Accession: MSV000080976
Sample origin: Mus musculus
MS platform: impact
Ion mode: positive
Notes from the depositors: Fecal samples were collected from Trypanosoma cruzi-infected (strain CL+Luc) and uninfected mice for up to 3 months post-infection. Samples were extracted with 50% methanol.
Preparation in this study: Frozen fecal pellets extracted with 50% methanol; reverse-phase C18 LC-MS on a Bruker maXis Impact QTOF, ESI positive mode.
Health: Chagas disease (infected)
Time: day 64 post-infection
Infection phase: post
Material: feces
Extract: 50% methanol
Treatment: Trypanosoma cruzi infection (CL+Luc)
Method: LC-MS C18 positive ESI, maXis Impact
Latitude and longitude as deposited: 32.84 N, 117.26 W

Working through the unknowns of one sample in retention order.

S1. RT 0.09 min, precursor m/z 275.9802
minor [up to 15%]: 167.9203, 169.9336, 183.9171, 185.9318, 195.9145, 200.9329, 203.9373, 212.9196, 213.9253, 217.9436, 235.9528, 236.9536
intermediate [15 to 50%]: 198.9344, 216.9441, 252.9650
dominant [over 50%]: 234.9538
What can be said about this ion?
Likely inorganic or metal-containing ion. Confidence 0.80.

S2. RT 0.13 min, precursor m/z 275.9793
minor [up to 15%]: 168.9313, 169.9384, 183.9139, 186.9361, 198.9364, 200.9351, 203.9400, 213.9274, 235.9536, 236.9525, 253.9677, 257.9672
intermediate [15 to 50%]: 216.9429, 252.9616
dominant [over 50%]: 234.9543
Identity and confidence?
Likely inorganic or metal-containing ion. Confidence 0.80.

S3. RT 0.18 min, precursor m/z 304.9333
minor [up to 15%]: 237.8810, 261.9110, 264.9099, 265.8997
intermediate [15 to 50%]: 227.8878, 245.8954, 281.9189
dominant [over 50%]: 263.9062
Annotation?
Likely inorganic or metal-containing ion. Confidence 0.80.

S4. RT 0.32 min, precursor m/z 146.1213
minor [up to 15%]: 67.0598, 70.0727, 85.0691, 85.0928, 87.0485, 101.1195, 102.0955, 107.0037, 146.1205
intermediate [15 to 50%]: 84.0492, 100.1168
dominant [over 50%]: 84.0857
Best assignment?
Mass differences fit CH2O2 to 100.1168, C3H9N to 87.0485. No formula scored well. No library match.

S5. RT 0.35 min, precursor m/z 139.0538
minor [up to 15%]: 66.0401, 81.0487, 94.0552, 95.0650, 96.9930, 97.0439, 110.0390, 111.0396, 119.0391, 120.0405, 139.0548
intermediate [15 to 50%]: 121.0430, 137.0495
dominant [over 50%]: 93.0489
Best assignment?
Mass differences fit H2O to 121.0430, CO2 to 95.0650, CH2O2 to 93.0489. Tentative formulas, best first: C3H11N2O2S+ (37% of fragment height). The first would be C3H10N2O2S as [M+H]+. Under C3H11N2O2S+: fragment formulas: 121.0430 C3H9N2OS+, 93.0489 C2H9N2S+. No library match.

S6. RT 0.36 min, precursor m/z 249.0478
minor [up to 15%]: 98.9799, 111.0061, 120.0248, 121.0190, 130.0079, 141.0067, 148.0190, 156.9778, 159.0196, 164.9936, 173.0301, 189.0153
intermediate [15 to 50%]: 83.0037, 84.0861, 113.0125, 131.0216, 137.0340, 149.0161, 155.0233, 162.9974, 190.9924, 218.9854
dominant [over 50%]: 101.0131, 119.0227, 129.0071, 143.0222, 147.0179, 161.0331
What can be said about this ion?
Reads as calcium adduct ion (CaC11H14N2Cl+). Confidence 0.58.

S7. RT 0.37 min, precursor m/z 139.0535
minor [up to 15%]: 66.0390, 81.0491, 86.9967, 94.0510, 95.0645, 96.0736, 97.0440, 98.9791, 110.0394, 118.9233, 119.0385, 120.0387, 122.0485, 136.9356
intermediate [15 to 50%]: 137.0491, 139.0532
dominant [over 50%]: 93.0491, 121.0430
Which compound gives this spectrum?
Mass differences fit H2O to 121.0430, CO2 to 95.0645, CH2O2 to 93.0491. Tentative formulas, best first: C3H11N2O2S+ (32% of fragment height). The first would be C3H10N2O2S as [M+H]+. Under C3H11N2O2S+: peaks explained: 121.0430 C3H9N2OS+, 93.0491 C2H9N2S+. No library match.

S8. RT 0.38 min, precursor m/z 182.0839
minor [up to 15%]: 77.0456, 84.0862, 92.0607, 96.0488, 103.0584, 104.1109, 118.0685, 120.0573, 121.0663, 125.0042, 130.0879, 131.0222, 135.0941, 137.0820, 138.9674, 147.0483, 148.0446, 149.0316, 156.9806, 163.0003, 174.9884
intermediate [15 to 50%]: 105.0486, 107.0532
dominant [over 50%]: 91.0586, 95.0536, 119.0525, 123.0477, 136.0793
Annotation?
Mass differences fit H2O + NH3 to 147.0483, CH2O2 to 136.0793, C2H5NO2 to 107.0532. Tentative formulas, best first: C6H16NO3S+ (54% of fragment height). The first would be C6H15NO3S as [M+H]+. Under C6H16NO3S+: peaks explained: 147.0483 C6H11O2S+, 136.0793 C5H14NOS+, 123.0477 C4H11O2S+, 119.0525 C5H11OS+, 107.0532 C4H11OS+, 91.0586 C4H11S+. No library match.

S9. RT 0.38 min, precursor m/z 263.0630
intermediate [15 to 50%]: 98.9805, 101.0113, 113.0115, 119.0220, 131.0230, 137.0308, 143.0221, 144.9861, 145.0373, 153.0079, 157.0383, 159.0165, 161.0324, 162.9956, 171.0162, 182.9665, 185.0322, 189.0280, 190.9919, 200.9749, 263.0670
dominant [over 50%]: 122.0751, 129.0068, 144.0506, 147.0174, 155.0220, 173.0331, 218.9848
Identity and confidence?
Mass differences fit C5H8O4 to 131.0230, C6H10O5 to 101.0113. No formula scored well. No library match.

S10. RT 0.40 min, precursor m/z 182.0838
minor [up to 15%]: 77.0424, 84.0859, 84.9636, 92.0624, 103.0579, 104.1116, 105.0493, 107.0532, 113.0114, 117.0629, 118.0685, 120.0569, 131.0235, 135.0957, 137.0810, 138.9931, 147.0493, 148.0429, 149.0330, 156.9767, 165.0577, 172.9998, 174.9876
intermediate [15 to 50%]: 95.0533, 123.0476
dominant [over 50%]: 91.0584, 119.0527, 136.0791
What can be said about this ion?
Mass differences fit CH2O2 to 136.0791, CH2O2 + H2O to 118.0685, C2H5NO2 to 107.0532. Tentative formulas, best first: C6H16NO3S+ (65% of fragment height). The first would be C6H15NO3S as [M+H]+. Under C6H16NO3S+: fragment formulas: 136.0791 C5H14NOS+, 123.0476 C4H11O2S+, 119.0527 C5H11OS+, 91.0584 C4H11S+. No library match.

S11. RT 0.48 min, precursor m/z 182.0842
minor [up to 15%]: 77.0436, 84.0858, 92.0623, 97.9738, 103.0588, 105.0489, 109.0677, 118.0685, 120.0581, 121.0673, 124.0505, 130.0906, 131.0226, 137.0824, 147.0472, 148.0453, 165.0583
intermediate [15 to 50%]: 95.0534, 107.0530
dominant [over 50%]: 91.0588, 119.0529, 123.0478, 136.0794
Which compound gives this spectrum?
Mass differences fit CH2O2 to 136.0794, C2H5NO2 to 107.0530. Tentative formulas, best first: C6H16NO3S+ (62% of fragment height). The first would be C6H15NO3S as [M+H]+. Under C6H16NO3S+: main product ions: 136.0794 C5H14NOS+, 123.0478 C4H11O2S+, 119.0529 C5H11OS+, 91.0588 C4H11S+. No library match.

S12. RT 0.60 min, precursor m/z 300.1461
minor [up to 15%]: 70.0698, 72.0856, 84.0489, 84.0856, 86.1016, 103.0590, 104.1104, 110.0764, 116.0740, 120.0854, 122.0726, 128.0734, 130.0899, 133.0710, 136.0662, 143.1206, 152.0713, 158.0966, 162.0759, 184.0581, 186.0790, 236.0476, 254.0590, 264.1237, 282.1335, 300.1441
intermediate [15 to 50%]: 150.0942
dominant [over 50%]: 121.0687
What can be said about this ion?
Best ion formula, uncertain: C14H22NO6+. A better scan would help confirm this. Much of the strong signal is not assigned to this ion.

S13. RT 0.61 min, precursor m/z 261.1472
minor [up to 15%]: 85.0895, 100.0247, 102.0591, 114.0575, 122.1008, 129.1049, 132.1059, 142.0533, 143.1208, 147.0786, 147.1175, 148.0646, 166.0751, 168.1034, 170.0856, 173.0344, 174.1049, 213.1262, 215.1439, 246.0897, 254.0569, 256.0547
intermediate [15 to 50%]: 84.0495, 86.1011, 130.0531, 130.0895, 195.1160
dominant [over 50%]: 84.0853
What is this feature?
Mass differences fit C5H8O4 to 129.1049. Best ion formula, uncertain: C11H21N2O5+. A better scan would help confirm this. Much of the strong signal is not assigned to this ion.

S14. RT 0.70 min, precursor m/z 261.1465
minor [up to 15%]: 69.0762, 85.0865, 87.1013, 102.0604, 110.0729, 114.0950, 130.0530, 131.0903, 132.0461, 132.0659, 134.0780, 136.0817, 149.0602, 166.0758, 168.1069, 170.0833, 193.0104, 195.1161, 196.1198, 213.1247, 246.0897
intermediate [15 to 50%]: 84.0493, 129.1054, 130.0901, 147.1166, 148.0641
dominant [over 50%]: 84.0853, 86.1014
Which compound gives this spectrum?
Mass differences fit C5H8O4 to 129.1054. Best ion formula, uncertain: C11H21N2O5+. A better scan would help confirm this. Much of the strong signal is not assigned to this ion.

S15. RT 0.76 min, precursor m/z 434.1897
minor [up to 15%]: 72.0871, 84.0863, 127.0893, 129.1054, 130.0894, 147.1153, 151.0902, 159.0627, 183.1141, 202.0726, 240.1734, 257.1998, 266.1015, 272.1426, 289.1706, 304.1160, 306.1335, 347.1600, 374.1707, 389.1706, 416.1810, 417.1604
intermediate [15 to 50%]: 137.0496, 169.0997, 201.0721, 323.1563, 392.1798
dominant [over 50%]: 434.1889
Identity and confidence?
Mass differences fit H2O to 416.1810, C2H2O to 392.1798, CH3NO to 389.1706, C2H4O2 to 374.1707. Likely formula C17H31N5O4S2 ([M+H]+, ion C17H32N5O4S2+). A better scan would help confirm this. Confidence 0.75.

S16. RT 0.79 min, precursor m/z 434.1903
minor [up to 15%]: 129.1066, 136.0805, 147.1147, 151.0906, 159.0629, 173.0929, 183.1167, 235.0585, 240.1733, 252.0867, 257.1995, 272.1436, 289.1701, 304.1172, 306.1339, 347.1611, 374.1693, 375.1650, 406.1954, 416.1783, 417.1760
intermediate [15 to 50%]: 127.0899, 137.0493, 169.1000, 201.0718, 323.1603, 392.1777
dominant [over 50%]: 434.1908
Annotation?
Mass differences fit CO to 406.1954, C2H4O2 to 374.1693. Likely formula C17H31N5O4S2 ([M+H]+, ion C17H32N5O4S2+). A better scan would help confirm this. Confidence 0.73.

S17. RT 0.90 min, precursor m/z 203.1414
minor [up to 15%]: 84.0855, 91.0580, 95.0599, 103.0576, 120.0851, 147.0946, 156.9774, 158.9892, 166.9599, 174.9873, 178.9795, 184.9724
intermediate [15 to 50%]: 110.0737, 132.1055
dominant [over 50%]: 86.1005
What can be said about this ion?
Best ion formula, uncertain: C9H19N2O3+. A better scan would help confirm this. Much of the strong signal is not assigned to this ion.

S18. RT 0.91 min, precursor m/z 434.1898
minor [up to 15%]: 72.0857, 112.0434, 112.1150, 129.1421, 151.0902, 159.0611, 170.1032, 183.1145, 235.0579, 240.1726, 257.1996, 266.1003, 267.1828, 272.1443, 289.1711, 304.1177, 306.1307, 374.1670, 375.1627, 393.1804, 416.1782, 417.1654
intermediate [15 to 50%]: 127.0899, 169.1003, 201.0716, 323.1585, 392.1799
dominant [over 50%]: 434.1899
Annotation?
Mass differences fit C2H2O to 392.1799. Likely formula C17H31N5O4S2 ([M+H]+, ion C17H32N5O4S2+). A better scan would help confirm this. Confidence 0.81.

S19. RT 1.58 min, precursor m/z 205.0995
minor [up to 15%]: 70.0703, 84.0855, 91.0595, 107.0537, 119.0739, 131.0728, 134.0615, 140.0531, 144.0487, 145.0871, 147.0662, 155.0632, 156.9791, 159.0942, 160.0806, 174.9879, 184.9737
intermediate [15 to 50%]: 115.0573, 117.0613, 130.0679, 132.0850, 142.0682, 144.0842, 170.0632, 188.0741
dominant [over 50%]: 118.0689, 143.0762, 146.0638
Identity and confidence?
Mass differences fit NH3 to 188.0741, H2O + NH3 to 170.0632, CH2O2 to 159.0942, C2H5NO2 to 130.0679. Best ion formula, uncertain: C11H13N2O2+. A better scan would help confirm this. Much of the strong signal is not assigned to this ion.
